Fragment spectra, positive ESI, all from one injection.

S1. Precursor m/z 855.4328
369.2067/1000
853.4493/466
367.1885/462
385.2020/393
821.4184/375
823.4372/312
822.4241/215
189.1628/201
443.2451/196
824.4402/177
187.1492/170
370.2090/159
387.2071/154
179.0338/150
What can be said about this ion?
No confident formula. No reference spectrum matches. Eluted at 6.0 min.

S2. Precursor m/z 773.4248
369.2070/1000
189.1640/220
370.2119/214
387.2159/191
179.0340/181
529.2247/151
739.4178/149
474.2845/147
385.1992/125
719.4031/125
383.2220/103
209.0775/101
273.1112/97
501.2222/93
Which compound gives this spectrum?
Ion formula probably C46H61O10+. Eluted at 5.9 min.
Peak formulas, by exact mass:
  529.2247 = C32H33O7+
  501.2222 = C31H33O6+
  387.2159 = C23H31O5+
  385.1992 = C23H29O5+
  383.2220 = C24H31O4+
  369.2070 = C23H29O4+
  273.1112 = C16H17O4+
  189.1640 = C14H21+
  179.0340 = C9H7O4+

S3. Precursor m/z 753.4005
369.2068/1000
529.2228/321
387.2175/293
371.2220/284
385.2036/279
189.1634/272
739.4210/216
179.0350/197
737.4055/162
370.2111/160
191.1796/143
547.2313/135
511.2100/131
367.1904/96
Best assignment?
No confident formula. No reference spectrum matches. Eluted at 5.4 min.

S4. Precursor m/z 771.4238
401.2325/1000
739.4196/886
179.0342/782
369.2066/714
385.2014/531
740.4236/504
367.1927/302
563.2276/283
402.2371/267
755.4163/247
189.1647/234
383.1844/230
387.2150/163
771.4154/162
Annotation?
No confident formula. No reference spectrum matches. Eluted at 5.5 min.

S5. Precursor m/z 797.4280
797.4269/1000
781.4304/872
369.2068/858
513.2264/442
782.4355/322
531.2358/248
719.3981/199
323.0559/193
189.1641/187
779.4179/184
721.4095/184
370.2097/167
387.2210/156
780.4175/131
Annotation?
Ion formula probably C48H61O10+. Another ion of the same compound would help confirm this. Eluted at 5.2 min.
Peak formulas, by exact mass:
  797.4269 = precursor
  779.4179 = C48H59O9+
  721.4095 = C46H57O7+
  719.3981 = C46H55O7+
  531.2358 = C32H35O7+
  513.2264 = C32H33O6+
  387.2210 = C16H35O10+
  369.2068 = C23H29O4+
  323.0559 = C18H11O6+
  189.1641 = C14H21+

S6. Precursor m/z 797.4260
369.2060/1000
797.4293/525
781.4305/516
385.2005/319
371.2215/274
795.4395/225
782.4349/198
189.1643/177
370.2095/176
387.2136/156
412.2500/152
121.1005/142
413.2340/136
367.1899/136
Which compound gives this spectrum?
No confident formula. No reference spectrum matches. Eluted at 5.8 min.

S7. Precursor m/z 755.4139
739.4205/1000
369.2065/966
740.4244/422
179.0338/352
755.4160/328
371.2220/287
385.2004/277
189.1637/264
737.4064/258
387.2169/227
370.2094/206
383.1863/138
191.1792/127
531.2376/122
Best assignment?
Ion formula probably C46H59O9+. Eluted at 5.5 min.
Peak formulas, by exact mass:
  755.4160 = precursor
  737.4064 = C46H57O8+
  531.2376 = C32H35O7+
  387.2169 = C23H31O5+
  385.2004 = C23H29O5+
  383.1863 = C23H27O5+
  371.2220 = C23H31O4+
  369.2065 = C23H29O4+
  191.1792 = C14H23+
  189.1637 = C14H21+
  179.0338 = C9H7O4+

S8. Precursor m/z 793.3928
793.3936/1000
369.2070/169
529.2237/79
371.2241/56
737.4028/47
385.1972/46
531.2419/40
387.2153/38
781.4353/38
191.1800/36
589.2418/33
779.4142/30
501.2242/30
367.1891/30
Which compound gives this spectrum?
No confident formula. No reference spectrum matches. Eluted at 5.4 min.

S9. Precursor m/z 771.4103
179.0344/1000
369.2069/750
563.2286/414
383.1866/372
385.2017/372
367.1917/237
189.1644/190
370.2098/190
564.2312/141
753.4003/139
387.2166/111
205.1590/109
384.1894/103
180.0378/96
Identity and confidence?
Neutral losses: H2O to 753.4003. No confident formula. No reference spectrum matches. Eluted at 5.4 min.

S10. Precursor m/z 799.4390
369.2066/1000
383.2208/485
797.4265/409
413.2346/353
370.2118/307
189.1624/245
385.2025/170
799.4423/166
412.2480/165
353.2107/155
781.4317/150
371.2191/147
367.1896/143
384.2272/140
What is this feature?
Ion formula probably C48H63O10+. A better scan would help confirm this. Eluted at 6.1 min.
Peak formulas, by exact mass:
  799.4423 = precursor
  781.4317 = C48H61O9+
  385.2025 = C23H29O5+
  383.2208 = C24H31O4+
  371.2191 = C23H31O4+
  369.2066 = C23H29O4+
  367.1896 = C23H27O4+
  353.2107 = C23H29O3+
  189.1624 = C14H21+

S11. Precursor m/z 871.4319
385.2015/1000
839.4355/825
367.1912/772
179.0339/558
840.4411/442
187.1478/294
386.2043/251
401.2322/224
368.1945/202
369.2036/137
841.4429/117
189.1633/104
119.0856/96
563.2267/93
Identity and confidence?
Low-mass fragments fit 119.0856 C9H11+. No confident formula. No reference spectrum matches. Eluted at 5.5 min.

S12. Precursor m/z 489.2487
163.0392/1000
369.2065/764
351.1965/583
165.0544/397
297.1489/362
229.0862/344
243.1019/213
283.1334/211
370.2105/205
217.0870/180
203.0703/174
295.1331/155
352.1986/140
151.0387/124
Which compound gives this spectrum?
Likely formula C27H36O8 ([M+H]+, ion C27H37O8+). Eluted at 5.2 min.
Peak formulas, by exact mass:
  369.2065 = C23H29O4+
  351.1965 = C23H27O3+
  297.1489 = C19H21O3+
  295.1331 = C19H19O3+
  283.1334 = C18H19O3+
  243.1019 = C15H15O3+
  229.0862 = C14H13O3+
  217.0870 = C13H13O3+
  203.0703 = C12H11O3+
  165.0544 = C9H9O3+
  163.0392 = C9H7O3+
  151.0387 = C8H7O3+

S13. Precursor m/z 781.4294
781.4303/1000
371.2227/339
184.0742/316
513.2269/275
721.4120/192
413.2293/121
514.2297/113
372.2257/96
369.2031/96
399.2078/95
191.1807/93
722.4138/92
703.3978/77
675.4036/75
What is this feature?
No confident formula. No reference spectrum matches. Eluted at 5.9 min.

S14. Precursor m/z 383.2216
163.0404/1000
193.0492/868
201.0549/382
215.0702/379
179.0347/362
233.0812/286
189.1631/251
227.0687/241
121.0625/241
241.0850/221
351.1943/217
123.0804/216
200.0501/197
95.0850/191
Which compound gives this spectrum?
Ion formula C24H31O4+; adduct and structure open. Eluted at 5.5 min.
Peak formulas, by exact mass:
  351.1943 = C23H27O3+
  241.0850 = C15H13O3+
  233.0812 = C13H13O4+
  227.0687 = C14H11O3+
  215.0702 = C13H11O3+
  201.0549 = C12H9O3+
  193.0492 = C10H9O4+
  189.1631 = C14H21+
  179.0347 = C9H7O4+
  123.0804 = C8H11O+
  95.0850 = C7H11+

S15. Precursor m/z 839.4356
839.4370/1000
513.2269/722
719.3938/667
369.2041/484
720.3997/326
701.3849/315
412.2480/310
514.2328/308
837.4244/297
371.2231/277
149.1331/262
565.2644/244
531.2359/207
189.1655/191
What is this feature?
Low-mass fragments fit 149.1331 C11H17+. No confident formula. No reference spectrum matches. Eluted at 6.1 min.

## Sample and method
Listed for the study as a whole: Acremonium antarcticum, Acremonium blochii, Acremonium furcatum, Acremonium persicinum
Mass spectrometer: impact HD
Study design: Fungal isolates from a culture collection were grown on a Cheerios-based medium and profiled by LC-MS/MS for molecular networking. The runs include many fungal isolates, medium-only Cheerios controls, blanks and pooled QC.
Preparation in this study: Fungi grown on Cheerios-based medium, extracted, analysed by LC-MS/MS on a Bruker impact HD QTOF.
Method: LC-MS/MS, Bruker impact HD
Medium: Cheerios-based medium
Study: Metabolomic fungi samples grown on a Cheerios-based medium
